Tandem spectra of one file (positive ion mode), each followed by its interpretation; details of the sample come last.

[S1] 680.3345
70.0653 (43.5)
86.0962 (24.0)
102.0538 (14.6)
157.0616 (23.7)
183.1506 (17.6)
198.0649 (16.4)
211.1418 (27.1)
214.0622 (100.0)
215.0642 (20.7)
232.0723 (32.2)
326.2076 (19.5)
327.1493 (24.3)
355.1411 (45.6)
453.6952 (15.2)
Fragments with one fitting formula: 86.0962 C5H12N+, 70.0653 C4H8N+. No formula scored well. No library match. RT = 709 s

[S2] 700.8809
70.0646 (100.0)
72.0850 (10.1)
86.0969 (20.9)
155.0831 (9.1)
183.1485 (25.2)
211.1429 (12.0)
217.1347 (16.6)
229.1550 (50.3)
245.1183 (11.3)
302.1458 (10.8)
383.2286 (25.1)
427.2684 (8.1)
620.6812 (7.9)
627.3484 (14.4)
Fragments with one fitting formula: 86.0969 C5H12N+, 70.0646 C4H8N+. No formula scored well. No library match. RT = 686 s

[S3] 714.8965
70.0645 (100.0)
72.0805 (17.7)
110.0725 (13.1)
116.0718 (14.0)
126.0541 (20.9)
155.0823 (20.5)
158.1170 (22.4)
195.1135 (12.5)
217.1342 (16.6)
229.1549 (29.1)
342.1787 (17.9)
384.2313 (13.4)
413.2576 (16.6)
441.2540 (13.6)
Fragments with one fitting formula: 72.0805 C4H10N+, 70.0645 C4H8N+. No formula scored well. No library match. RT = 683 s

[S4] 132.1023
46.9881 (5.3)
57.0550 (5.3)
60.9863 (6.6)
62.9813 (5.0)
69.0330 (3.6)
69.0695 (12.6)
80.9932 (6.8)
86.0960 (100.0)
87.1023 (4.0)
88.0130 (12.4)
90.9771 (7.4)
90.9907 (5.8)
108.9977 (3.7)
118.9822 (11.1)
Tentatively Leucine, CC(C)CC(N)C(=O)O or a related isomer (C6H13NO2, [M+H]+). Likely class: Carboxylic acids and derivatives. This scan alone may not settle the call. Confidence 0.58. RT = 710 s.
Peak assignments: 86.0960 = C5H12N+ | 69.0695 = C5H9+
Possible structures for C6H13NO2 [M+H]+ (probability): Leucine, CC(C)CC(N)C(=O)O (0.58) | Isoleucine, CCC(C)C(N)C(=O)O (0.11) | other (0.31)

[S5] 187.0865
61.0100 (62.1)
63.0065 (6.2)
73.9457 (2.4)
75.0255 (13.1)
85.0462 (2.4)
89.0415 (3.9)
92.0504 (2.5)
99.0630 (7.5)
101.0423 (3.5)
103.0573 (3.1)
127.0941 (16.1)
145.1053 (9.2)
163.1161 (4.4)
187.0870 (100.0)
Tentative composition C11H11N2O+. RT = 682 s

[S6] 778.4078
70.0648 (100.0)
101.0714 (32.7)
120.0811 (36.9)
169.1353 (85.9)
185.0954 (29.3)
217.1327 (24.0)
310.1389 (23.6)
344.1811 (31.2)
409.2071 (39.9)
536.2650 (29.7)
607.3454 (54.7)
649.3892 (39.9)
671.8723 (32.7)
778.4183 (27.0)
Fragments with one fitting formula: 120.0811 C8H10N+, 101.0714 C4H9N2O+, 70.0648 C4H8N+. No formula scored well. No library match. RT = 680 s

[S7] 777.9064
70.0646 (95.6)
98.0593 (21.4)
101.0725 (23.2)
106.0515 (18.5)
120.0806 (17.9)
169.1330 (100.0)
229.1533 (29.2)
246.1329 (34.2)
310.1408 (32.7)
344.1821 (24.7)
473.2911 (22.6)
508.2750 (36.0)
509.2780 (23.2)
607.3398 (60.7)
Fragments with one fitting formula: 120.0806 C8H10N+, 70.0646 C4H8N+. No formula scored well. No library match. RT = 680 s

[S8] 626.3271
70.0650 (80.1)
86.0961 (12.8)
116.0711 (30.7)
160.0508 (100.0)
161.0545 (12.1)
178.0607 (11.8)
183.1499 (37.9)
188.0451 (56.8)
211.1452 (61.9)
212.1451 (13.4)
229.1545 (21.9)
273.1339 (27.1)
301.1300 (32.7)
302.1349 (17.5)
Tentative composition C31H44N7O7+. This scan alone may not settle the call. Confidence 0.68. RT = 708 s.
Peak assignments: 302.1349 = C12H20N3O6+ | 301.1300 = C15H17N4O3+ | 229.1545 = C11H21N2O3+ | 211.1452 = C11H19N2O2+ | 188.0451 = C9H6N3O2+ | 183.1499 = C10H19N2O+ | 178.0607 = C8H8N3O2+ | 160.0508 = C8H6N3O+ | 116.0711 = C5H10NO2+ | 86.0961 = C5H12N+ | 70.0650 = C4H8N+

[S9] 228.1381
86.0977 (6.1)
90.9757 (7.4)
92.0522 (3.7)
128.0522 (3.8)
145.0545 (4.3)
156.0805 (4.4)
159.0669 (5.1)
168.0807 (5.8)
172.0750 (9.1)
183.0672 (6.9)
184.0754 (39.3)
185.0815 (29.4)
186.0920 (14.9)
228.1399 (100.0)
Precursor loses C3H6 to 186.0920, C4H8 to 172.0750. Fragments with one fitting formula: 159.0669 C8H7N4+, 156.0805 C11H10N+. No formula scored well. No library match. RT = 710 s

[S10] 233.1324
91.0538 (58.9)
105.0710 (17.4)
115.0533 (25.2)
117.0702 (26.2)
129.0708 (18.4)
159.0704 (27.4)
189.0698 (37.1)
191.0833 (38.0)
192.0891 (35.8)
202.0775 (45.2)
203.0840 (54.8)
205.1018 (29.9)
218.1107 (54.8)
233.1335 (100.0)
Tentative composition C18H17+. RT = 679 s

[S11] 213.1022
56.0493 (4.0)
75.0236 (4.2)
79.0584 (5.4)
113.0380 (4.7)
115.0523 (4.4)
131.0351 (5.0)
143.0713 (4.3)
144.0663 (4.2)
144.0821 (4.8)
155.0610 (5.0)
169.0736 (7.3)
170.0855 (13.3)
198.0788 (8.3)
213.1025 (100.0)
Ion formula C13H13N2O+; adduct and structure open. RT = 712 s

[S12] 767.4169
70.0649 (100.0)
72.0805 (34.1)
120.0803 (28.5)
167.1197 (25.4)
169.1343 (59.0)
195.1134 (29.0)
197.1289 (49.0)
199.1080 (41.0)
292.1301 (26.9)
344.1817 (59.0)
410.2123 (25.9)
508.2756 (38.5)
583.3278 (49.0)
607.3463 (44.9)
Fragments with one fitting formula: 169.1343 C9H17N2O+, 120.0803 C8H10N+, 72.0805 C4H10N+, 70.0649 C4H8N+. No formula scored well. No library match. RT = 679 s

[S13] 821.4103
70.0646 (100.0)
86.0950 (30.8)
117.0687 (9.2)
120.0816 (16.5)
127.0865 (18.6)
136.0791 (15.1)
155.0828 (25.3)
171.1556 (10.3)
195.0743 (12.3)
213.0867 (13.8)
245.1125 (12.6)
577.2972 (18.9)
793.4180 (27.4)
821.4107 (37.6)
Precursor loses CO to 793.4180. Fragments with one fitting formula: 127.0865 C6H11N2O+, 120.0816 C8H10N+, 70.0646 C4H8N+. No formula scored well. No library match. RT = 683 s

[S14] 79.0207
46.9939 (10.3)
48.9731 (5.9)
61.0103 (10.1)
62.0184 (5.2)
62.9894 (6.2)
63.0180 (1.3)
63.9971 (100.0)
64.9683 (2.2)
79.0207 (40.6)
Likely Dimethyl sulfoxide, C[S+](C)[O-] (C2H6OS, [M+H]+). Confidence 0.78. RT = 677 s.
Peak assignments: 79.0207 = C2H7OS+ precursor | 62.9894 = CH3OS+ | 61.0103 = C2H5S+
Possible structures for C2H6OS [M+H]+ (probability): Dimethyl sulfoxide, C[S+](C)[O-] (0.78) | other (0.22)

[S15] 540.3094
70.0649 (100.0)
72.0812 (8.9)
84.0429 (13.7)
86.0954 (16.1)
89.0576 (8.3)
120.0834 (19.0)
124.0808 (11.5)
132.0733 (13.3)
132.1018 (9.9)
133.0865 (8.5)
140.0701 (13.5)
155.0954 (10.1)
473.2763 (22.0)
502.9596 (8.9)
Fragments with one fitting formula: 133.0865 C6H13O3+, 72.0812 C4H10N+, 70.0649 C4H8N+. No formula scored well. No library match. RT = 695 s

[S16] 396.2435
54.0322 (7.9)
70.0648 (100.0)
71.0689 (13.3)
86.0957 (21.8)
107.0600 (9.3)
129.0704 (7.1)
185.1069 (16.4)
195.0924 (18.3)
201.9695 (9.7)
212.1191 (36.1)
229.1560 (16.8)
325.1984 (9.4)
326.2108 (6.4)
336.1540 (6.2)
Tentative composition C27H30N3+. Confidence 0.58. RT = 683 s.
Peak assignments: 212.1191 = C13H14N3+ | 195.0924 = C13H11N2+ | 185.1069 = C12H13N2+ | 129.0704 = C10H9+ | 107.0600 = C6H7N2+ | 86.0957 = C5H12N+ | 70.0648 = C4H8N+

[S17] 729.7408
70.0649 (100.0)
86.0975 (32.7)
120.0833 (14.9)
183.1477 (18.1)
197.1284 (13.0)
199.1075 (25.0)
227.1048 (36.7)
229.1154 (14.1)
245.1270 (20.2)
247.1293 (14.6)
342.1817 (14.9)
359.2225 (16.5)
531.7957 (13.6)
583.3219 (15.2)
Fragments with one fitting formula: 70.0649 C4H8N+. No formula scored well. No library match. RT = 682 s

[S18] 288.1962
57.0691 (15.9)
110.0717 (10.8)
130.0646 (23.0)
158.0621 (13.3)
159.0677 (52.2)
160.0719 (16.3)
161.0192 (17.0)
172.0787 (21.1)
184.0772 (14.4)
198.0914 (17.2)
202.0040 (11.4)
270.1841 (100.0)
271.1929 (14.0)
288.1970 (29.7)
Ion formula C18H26NO2+; adduct and structure open. RT = 703 s

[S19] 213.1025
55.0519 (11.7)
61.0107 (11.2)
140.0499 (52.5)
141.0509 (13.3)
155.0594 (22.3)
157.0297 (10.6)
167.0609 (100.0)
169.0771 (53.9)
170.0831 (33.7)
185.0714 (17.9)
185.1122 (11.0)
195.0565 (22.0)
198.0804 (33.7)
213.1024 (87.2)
Likely formula C13H12N2O ([M+H]+, ion C13H13N2O+). This scan alone may not settle the call. Confidence 0.82. RT = 685 s.
Peak assignments: 213.1024 = C13H13N2O+ precursor | 185.0714 = C11H9N2O+ | 169.0771 = C11H9N2+ | 167.0609 = C11H7N2+ | 140.0499 = C10H6N+
Possible structures (probability): Harmine, COc1ccc2c(c1)[nH]c1c(C)nccc12 as [M+H]+ (0.35) | 6-Methoxyharman, COc1ccc2[nH]c3c(C)nccc3c2c1 as [M+H]+ (0.14) | 6-methoxy-2-methyl-9H-pyrido[3,4-b]indol-2-ium, COc1ccc2[nH]c3c[n+](C)ccc3c2c1 as [M]+ (0.03) | other (0.48)

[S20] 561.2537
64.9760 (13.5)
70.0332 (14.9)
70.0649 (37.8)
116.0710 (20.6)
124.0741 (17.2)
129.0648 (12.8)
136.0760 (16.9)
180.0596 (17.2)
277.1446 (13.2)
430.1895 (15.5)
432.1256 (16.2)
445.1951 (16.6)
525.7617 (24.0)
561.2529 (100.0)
Fragments with one fitting formula: 136.0760 C8H10NO+, 116.0710 C5H10NO2+, 70.0649 C4H8N+. No formula scored well. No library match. RT = 707 s

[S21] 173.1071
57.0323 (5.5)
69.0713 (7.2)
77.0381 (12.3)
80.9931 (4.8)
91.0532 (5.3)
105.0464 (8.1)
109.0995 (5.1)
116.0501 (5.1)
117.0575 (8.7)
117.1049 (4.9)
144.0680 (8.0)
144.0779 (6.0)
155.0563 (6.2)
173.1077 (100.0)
Ion formula C11H13N2+; adduct and structure open. RT = 694 s

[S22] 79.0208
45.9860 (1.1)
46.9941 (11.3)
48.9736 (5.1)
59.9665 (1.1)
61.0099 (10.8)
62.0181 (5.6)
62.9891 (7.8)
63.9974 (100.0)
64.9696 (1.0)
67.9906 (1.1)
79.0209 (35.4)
Likely Dimethyl sulfoxide, C[S+](C)[O-] (C2H6OS, [M+H]+). Confidence 0.78. RT = 677 s.
Peak assignments: 79.0209 = C2H7OS+ precursor | 62.9891 = CH3OS+ | 61.0099 = C2H5S+ | 48.9736 = HOS+ | 46.9941 = CH3S+
Possible structures for C2H6OS [M+H]+ (probability): Dimethyl sulfoxide, C[S+](C)[O-] (0.78) | other (0.22)

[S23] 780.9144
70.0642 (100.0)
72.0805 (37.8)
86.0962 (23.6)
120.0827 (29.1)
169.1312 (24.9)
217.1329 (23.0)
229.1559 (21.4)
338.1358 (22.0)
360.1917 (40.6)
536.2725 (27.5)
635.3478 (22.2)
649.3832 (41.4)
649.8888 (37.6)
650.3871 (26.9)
Fragments with one fitting formula: 86.0962 C5H12N+, 72.0805 C4H10N+. No formula scored well. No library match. RT = 677 s

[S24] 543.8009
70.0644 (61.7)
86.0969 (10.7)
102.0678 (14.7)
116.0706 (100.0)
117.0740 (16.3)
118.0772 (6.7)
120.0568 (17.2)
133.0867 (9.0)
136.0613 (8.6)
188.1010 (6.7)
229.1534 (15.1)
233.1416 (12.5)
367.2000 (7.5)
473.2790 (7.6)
Fragments with one fitting formula: 133.0867 C6H13O3+, 116.0706 C5H10NO2+, 86.0969 C5H12N+. No formula scored well. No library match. RT = 696 s

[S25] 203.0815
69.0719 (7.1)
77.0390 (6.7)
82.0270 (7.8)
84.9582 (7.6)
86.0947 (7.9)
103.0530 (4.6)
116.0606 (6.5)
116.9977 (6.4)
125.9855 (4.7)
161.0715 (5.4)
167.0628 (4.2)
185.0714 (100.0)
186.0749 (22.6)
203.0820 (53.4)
Likely Vasicinone, O=c1c2ccccc2nc2n1CCC2O (C11H10N2O2, [M+H]+). Likely class: Diazanaphthalenes. This scan alone may not settle the call. Confidence 0.83. RT = 700 s.
Peak assignments: 203.0820 = C11H11N2O2+ precursor | 185.0714 = C11H9N2O+ | 161.0715 = C9H9N2O+ | 77.0390 = C6H5+ phenyl
Possible structures for C11H10N2O2 [M+H]+ (probability): Vasicinone, O=c1c2ccccc2nc2n1CCC2O (0.83) | other (0.17)

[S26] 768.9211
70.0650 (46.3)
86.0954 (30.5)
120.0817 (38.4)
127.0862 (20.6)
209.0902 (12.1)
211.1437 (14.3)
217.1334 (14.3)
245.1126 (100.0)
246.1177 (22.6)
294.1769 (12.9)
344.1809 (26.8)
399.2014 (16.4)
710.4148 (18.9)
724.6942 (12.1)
Fragments with one fitting formula: 70.0650 C4H8N+. No formula scored well. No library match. RT = 686 s

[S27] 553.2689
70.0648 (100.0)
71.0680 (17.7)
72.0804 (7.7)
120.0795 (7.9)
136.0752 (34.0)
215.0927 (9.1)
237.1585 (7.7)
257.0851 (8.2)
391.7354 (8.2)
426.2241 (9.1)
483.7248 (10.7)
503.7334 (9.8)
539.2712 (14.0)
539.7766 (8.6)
Fragments with one fitting formula: 72.0804 C4H10N+, 70.0648 C4H8N+. No formula scored well. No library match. RT = 706 s

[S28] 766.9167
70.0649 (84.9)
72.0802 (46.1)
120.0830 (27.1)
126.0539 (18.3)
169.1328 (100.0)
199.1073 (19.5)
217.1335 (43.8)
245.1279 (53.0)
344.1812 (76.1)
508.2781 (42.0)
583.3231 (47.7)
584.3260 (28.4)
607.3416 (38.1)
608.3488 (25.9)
Fragments with one fitting formula: 72.0802 C4H10N+, 70.0649 C4H8N+. No formula scored well. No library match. RT = 679 s

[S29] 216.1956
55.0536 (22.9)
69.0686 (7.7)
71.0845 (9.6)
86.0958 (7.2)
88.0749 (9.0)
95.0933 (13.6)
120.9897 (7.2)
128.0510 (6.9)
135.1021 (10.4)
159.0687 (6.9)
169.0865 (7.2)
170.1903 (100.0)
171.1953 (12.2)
Likely formula C12H25NO2 ([M+H]+, ion C12H26NO2+). Likely class: Carboxylic acids and derivatives. This scan alone may not settle the call. Confidence 0.87. RT = 693 s.
Peak assignments: 170.1903 = C11H24N+ | 88.0749 = C4H10NO+ | 86.0958 = C5H12N+ | 55.0536 = C4H7+
Possible structures for C12H25NO2 [M+H]+ (probability): 2-aminododecanoic acid, CCCCCCCCCCC(N)C(=O)O (0.32) | other (0.68)

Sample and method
Sample origin: Pseudomonas aeruginosa
Instrument: timsTOF Pro
This injection: extract: methanol; medium: LB medium; time: grown to OD600 about 2; material: bacterial cell pellet; method: reversed-phase C18 LC-MS, ESI positive, timsTOF Pro; strain: isolate F2165
Data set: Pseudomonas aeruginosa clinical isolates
Tags: Pseudomonas aeruginosa
MassIVE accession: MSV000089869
